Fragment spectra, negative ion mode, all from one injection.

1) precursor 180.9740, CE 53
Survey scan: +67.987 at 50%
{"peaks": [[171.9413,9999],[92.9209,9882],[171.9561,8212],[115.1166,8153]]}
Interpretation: Likely inorganic or metal-containing ion. Estimated probability 0.65. RT 1030 s.

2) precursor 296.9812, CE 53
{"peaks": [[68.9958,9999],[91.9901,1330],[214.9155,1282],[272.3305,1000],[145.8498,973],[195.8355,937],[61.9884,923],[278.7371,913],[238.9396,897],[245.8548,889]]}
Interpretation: Best ion formula, uncertain: C5H4F6NaO6-. This ion alone may not settle the call. Estimated probability 0.86. RT 1676 s.

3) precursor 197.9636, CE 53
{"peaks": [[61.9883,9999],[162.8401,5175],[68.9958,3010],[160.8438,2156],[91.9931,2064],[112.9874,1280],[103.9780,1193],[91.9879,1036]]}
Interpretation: Reads as salt cluster ion (C2NO5F3Na-). Estimated probability 0.97. The spectrum may be mixed. RT 1918 s.

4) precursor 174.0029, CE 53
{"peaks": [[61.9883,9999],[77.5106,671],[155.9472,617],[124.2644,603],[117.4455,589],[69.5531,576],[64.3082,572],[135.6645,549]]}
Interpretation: Likely inorganic or metal-containing ion. Estimated probability 0.80. RT 1326 s.

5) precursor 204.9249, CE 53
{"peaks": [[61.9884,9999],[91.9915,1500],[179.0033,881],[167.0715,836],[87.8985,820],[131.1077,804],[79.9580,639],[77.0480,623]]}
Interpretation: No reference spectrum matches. No formula scored well. RT 1892 s.

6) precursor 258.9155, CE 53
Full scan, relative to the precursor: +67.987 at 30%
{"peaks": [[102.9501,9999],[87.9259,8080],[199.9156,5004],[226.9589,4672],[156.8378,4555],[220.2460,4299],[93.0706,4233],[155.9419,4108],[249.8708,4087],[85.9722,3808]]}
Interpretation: Likely inorganic or metal-containing ion. Estimated probability 0.65. RT 1349 s.

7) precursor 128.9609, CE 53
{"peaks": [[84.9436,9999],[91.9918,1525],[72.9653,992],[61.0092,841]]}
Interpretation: Likely inorganic or metal-containing ion. Estimated probability 0.65. The spectrum may be mixed. RT 1490 s.

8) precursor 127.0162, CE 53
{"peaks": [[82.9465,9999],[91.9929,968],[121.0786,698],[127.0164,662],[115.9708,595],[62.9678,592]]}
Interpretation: Likely inorganic or metal-containing ion. Estimated probability 0.65. The spectrum may be mixed. RT 1252 s.

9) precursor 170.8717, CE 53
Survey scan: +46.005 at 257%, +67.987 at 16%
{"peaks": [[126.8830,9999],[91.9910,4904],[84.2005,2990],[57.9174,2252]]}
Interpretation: Likely inorganic or metal-containing ion. Estimated probability 0.80. RT 1763 s.

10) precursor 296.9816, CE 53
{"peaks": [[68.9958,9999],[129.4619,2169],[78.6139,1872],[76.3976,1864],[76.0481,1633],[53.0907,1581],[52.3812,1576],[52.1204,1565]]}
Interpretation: Best ion formula, uncertain: C5H4F6NaO6-. This ion alone may not settle the call. Some main peaks are unassigned, so the spectrum may be mixed. RT 934 s.

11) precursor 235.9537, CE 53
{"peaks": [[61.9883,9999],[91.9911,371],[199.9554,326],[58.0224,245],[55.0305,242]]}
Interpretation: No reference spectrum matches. Tentative formulas, best first: C5H3ClN3O4S- 0.10. RT 1165 s.

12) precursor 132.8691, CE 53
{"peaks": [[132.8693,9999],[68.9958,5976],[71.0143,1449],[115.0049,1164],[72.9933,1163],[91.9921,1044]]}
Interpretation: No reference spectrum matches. No formula scored well. RT 1280 s.

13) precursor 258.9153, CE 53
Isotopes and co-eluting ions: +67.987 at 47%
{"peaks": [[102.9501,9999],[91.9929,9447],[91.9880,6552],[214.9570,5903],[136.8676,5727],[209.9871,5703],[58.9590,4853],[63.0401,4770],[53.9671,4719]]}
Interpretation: Likely inorganic or metal-containing ion. Estimated probability 0.65. RT 1400 s.

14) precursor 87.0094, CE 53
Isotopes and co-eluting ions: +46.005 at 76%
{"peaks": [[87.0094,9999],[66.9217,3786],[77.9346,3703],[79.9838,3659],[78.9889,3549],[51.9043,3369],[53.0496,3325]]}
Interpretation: Likely inorganic or metal-containing ion. Estimated probability 0.65. RT 1155 s.

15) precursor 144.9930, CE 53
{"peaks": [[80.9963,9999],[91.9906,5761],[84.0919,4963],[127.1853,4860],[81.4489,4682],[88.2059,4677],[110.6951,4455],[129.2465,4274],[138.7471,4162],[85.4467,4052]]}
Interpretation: Best ion formula, uncertain: C8HO3-. Some main peaks are unassigned, so the spectrum may be mixed. RT 1111 s.

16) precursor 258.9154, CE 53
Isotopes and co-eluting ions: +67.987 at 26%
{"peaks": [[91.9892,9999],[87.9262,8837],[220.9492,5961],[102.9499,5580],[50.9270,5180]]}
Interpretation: Likely inorganic or metal-containing ion. Estimated probability 0.65. RT 1143 s.

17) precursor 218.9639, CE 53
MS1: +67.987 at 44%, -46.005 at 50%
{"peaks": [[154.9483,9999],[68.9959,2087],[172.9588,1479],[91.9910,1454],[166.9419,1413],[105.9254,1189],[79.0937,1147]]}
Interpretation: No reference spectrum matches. No formula scored well. Mass differences fit CH2O2 to 172.9588, CH2O2 + H2O to 154.9483. RT 1085 s.

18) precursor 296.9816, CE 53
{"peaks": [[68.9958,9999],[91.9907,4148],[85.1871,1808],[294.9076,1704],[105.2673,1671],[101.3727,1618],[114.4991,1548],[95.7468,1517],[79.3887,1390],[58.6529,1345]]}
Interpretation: Best ion formula, uncertain: C5H4F6NaO6-. This ion alone may not settle the call. RT 1082 s.

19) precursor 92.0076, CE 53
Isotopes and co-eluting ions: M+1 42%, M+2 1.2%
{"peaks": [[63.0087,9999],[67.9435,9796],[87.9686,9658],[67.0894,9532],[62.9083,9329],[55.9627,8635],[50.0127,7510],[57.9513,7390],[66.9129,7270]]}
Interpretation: Likely inorganic or metal-containing ion. Estimated probability 0.65. RT 930 s.

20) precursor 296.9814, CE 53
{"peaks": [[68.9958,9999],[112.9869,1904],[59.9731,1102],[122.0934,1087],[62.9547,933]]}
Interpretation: Best ion formula, uncertain: C5H4F6NaO6-. This ion alone may not settle the call. Estimated probability 0.82. RT 814 s.

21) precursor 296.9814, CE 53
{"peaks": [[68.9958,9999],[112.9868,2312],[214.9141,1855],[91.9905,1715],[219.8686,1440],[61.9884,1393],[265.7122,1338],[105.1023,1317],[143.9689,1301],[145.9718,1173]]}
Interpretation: Composition C5H4F6NaO6-; not identified further. This ion alone may not settle the call. RT 1567 s.

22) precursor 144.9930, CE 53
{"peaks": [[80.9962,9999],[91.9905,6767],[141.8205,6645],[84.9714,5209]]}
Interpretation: Best ion formula, uncertain: C8HO3-. Some main peaks are unassigned, so the spectrum may be mixed. RT 1030 s.

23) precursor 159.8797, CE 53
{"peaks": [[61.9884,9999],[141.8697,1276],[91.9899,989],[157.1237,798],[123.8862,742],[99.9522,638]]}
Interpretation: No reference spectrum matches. No formula scored well. The spectrum may be mixed. RT 1050 s.

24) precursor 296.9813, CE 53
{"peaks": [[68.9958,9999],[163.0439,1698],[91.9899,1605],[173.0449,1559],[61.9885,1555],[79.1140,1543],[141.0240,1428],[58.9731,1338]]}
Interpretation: Composition C5H4F6NaO6-; not identified further. This ion alone may not settle the call. RT 976 s.

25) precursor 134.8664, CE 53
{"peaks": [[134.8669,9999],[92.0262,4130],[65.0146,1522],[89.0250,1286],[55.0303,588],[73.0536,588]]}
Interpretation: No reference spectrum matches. No formula scored well. RT 1628 s.

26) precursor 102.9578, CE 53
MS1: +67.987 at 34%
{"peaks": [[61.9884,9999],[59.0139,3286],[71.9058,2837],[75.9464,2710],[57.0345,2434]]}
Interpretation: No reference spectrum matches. No formula scored well. Mass differences fit HCN to 75.9464. RT 1937 s.

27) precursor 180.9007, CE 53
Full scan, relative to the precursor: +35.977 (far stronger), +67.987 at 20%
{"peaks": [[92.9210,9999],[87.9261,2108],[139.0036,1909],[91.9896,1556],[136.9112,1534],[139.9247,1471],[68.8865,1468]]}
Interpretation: Likely inorganic or metal-containing ion. Estimated probability 0.80. RT 1593 s.

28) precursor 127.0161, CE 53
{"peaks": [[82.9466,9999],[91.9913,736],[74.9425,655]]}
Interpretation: Likely inorganic or metal-containing ion. A better scan would help confirm this. Estimated probability 0.78. The spectrum may be mixed. RT 1072 s.

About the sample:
Acquired on: Thermo Q Exactive Orbitrap
Study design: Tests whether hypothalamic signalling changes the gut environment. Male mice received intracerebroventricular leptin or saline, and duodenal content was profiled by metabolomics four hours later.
Run type: pooled QC
This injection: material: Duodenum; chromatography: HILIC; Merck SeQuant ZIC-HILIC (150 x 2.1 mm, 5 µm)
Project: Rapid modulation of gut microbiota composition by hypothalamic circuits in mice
